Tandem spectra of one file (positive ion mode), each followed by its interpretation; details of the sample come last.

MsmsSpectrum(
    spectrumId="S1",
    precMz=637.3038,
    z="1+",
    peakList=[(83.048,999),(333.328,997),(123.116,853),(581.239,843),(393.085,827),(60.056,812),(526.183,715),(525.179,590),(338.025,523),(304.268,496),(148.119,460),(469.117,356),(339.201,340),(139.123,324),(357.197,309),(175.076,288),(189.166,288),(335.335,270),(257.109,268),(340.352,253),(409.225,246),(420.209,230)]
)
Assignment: Precursor loses C4H8 to 581.239. Best ion formula, uncertain: C23H46N6NaO13+. This scan alone may not settle the call. (p = 0.68). It comes off at 918 s.

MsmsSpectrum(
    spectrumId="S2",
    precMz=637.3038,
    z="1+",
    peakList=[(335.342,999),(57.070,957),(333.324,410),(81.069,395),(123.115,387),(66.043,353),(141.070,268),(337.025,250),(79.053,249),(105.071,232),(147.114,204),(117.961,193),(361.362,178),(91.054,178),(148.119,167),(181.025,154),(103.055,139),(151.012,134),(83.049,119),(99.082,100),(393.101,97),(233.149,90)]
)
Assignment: Tentatively Neomycin, NCC1OC(OC2C(CO)OC(OC3C(O)C(N)CC(N)C3OC3OC(CN)C(O)C(O)C3N)C2O)C(N)C(O)C1O or a related isomer (C23H46N6O13, [M+Na]+). This scan alone may not settle the call. (p = 0.52). It comes off at 918 s.
Candidates for C23H46N6O13 [M+Na]+, with the chance of each: Neomycin, NCC1OC(OC2C(CO)OC(OC3C(O)C(N)CC(N)C3OC3OC(CN)C(O)C(O)C3N)C2O)C(N)C(O)C1O, p=52%; none of these, p=48%

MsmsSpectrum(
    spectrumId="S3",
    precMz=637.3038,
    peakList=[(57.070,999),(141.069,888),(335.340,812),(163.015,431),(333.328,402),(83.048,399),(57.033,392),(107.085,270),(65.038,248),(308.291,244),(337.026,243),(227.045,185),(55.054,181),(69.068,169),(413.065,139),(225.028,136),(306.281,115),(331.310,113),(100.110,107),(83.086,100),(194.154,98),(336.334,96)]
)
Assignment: Tentatively Neomycin, NCC1OC(OC2C(CO)OC(OC3C(O)C(N)CC(N)C3OC3OC(CN)C(O)C(O)C3N)C2O)C(N)C(O)C1O or a related isomer (C23H46N6O13, [M+Na]+). This scan alone may not settle the call. (p = 0.52). It comes off at 916 s.
Candidates for C23H46N6O13 [M+Na]+, with the chance of each: Neomycin, NCC1OC(OC2C(CO)OC(OC3C(O)C(N)CC(N)C3OC3OC(CN)C(O)C(O)C3N)C2O)C(N)C(O)C1O, p=52%; none of these, p=48%

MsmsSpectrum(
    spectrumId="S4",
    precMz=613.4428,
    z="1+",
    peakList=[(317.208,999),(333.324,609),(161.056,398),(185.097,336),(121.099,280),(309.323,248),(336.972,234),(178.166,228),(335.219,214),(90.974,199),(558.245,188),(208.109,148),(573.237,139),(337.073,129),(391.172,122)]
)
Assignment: Best ion formula, uncertain: C36H62NaO6+. (p = 0.55). It comes off at 915 s.

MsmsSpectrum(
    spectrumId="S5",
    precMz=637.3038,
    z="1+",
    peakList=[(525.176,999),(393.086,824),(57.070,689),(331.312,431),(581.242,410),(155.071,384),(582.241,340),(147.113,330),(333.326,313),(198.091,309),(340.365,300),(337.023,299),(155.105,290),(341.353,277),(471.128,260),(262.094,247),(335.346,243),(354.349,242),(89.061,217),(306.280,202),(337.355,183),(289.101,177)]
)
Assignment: Precursor loses C4H8 to 581.242. Best ion formula, uncertain: C23H46N6NaO13+. This scan alone may not settle the call. (p = 0.68). It comes off at 920 s.

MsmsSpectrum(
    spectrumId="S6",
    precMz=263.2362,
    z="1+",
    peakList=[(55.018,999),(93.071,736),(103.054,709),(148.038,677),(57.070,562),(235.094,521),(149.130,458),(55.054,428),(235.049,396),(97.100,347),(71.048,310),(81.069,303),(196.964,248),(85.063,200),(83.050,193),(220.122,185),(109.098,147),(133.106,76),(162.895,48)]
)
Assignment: Best ion formula, uncertain: C18H31O+. (p = 0.71). It comes off at 917 s.

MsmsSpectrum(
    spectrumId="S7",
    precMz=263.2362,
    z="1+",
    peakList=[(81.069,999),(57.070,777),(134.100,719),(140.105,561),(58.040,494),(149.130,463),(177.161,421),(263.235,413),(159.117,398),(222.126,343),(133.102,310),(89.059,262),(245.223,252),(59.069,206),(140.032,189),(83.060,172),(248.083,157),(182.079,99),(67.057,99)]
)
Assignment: Best ion formula, uncertain: C18H31O+. Some main peaks are unassigned, so the spectrum may be mixed. It comes off at 921 s.

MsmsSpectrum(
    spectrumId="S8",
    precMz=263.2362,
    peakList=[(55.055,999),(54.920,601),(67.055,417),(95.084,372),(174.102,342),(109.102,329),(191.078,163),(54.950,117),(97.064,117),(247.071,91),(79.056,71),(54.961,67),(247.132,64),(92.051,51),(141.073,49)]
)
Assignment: Best ion formula, uncertain: C18H31O+. (p = 0.89). It comes off at 919 s.

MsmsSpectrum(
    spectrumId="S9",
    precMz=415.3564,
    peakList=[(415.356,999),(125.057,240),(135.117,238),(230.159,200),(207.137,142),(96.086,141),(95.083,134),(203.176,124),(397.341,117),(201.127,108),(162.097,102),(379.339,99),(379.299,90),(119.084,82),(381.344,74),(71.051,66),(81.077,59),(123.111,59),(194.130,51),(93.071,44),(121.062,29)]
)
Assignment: Best ion formula, uncertain: C28H47O2+. This scan alone may not settle the call. It comes off at 923 s.

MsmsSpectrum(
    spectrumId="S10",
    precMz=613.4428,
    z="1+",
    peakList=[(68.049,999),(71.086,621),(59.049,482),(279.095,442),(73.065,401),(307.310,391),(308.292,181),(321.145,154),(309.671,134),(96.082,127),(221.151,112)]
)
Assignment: Small ions: 96.082 C6H10N+, 73.065 C4H9O+, 71.086 C5H11+, 68.049 C4H6N+, 59.049 C3H7O+. No formula scored well. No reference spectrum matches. It comes off at 915 s.

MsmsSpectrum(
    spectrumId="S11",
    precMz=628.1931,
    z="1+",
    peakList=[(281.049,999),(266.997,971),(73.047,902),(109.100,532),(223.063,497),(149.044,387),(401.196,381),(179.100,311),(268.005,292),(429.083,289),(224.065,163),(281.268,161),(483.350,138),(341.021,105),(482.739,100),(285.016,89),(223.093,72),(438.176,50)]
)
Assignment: Likely siloxane background ion. This scan alone may not settle the call. (p = 0.93). It comes off at 924 s.

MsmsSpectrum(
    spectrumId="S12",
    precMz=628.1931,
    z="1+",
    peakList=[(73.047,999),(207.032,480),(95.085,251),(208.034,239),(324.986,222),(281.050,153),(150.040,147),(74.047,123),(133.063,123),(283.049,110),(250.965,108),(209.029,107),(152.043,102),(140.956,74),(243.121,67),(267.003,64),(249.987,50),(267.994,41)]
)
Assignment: Likely siloxane background ion. (p = 0.95). It comes off at 922 s.

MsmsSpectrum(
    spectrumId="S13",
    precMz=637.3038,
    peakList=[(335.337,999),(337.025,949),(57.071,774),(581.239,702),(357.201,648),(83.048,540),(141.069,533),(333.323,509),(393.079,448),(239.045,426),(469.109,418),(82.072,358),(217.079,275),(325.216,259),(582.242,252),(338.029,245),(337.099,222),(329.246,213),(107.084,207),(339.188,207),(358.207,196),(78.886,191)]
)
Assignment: Precursor loses C4H8 to 581.239. Best ion formula, uncertain: C23H46N6NaO13+. This scan alone may not settle the call. (p = 0.73). It comes off at 915 s.

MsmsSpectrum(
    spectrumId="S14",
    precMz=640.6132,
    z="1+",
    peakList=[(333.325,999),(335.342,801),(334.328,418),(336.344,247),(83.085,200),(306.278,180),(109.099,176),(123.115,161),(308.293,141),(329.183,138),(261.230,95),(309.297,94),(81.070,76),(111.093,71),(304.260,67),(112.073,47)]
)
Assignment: Small ions: 83.085 C6H11+, 81.070 C6H9+. No formula scored well. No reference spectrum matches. It comes off at 924 s.

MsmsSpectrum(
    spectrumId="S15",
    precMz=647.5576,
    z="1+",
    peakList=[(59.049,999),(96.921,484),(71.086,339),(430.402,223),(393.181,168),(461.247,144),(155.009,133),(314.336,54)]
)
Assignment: Small ions: 71.086 C5H11+, 59.049 C3H7O+. No formula scored well. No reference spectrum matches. It comes off at 921 s.

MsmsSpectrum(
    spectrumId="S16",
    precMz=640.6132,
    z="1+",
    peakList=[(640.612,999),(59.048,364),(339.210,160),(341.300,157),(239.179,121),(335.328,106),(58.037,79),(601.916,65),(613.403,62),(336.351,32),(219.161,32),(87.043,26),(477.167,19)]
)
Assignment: Small ions: 87.043 C4H7O2+, 59.048 C3H7O+. No formula scored well. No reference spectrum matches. It comes off at 922 s.

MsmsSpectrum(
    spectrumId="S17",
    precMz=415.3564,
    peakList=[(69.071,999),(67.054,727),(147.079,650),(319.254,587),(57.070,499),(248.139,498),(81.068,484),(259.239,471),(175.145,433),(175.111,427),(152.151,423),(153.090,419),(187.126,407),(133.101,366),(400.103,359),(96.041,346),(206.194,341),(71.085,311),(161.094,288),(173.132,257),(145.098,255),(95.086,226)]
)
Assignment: Best ion formula, uncertain: C28H47O2+. Some main peaks are unassigned, so the spectrum may be mixed. It comes off at 923 s.

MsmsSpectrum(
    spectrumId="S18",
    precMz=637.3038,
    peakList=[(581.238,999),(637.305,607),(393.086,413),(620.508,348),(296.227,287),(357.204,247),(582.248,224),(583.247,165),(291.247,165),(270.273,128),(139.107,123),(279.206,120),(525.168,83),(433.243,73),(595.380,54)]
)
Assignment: Best ion formula, uncertain: C23H46N6NaO13+. This scan alone may not settle the call. (p = 0.70). It comes off at 916 s.

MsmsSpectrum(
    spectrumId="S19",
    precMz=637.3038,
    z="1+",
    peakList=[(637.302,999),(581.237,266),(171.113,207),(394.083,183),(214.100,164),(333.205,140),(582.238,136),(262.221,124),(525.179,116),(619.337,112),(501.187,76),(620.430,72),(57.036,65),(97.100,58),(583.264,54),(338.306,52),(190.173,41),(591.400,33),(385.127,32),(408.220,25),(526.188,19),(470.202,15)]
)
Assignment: Tentatively Neomycin, NCC1OC(OC2C(CO)OC(OC3C(O)C(N)CC(N)C3OC3OC(CN)C(O)C(O)C3N)C2O)C(N)C(O)C1O or a related isomer (C23H46N6O13, [M+Na]+). This scan alone may not settle the call. (p = 0.58). It comes off at 920 s.
Candidates for C23H46N6O13 [M+Na]+, with the chance of each: Neomycin, NCC1OC(OC2C(CO)OC(OC3C(O)C(N)CC(N)C3OC3OC(CN)C(O)C(O)C3N)C2O)C(N)C(O)C1O, p=33%; none of these, p=67%

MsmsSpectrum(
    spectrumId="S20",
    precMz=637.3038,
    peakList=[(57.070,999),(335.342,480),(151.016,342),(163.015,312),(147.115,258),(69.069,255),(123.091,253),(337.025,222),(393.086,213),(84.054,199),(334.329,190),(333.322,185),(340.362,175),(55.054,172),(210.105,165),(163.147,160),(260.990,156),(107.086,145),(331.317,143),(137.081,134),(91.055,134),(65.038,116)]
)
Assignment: Tentatively Neomycin, NCC1OC(OC2C(CO)OC(OC3C(O)C(N)CC(N)C3OC3OC(CN)C(O)C(O)C3N)C2O)C(N)C(O)C1O or a related isomer (C23H46N6O13, [M+Na]+). This scan alone may not settle the call. (p = 0.54). It comes off at 915 s.
Candidates for C23H46N6O13 [M+Na]+, with the chance of each: Neomycin, NCC1OC(OC2C(CO)OC(OC3C(O)C(N)CC(N)C3OC3OC(CN)C(O)C(O)C3N)C2O)C(N)C(O)C1O, p=54%; none of these, p=46%

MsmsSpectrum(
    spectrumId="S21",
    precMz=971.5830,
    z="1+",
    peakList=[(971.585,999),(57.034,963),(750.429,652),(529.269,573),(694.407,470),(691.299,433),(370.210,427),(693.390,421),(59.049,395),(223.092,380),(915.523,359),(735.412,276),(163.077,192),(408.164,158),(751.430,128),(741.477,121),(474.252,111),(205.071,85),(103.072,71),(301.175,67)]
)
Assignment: Precursor loses C4H8 to 915.523. Small ions: 59.049 C3H7O+, 57.034 C3H5O+. No formula scored well. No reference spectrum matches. It comes off at 920 s.

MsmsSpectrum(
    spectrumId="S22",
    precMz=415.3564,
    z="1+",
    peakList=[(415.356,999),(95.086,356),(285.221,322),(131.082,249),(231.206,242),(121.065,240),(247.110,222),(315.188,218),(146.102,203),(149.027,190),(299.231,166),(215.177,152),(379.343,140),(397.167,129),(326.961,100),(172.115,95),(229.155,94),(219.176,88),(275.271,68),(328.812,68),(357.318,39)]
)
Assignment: Best ion formula, uncertain: C28H47O2+. It comes off at 924 s.

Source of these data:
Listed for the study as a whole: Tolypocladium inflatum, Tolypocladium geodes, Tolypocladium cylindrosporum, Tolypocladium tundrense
MS platform: 6545 Q-TOF LC/MS
Preparation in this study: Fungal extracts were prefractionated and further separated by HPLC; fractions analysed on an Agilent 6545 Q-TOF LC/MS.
Study design: Prefractions and HPLC fractions from four Tolypocladium fungal species were analysed by LC-MS and molecular networking to find peptaibols and related peptides such as tolypocladamide. The runs include methanol blanks and successive fractionation steps of T. inflatum.
Study: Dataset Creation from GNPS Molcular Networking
